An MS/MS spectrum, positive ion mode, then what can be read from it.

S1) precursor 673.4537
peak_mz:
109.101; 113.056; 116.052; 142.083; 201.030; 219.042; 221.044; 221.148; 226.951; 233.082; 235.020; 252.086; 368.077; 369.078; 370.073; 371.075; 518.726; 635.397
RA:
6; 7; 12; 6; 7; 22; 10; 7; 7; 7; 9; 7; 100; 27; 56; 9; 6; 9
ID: Tentative composition C36H65O11+. This ion alone may not settle the call. tR 313 s.

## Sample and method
Species: Cyanobacteria
MS platform: maXis
Preparation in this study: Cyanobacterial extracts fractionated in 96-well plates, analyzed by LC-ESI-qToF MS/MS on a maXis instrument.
Sample: method: LC-ESI-qToF MS/MS, maXis
Title: Cyanobacteria
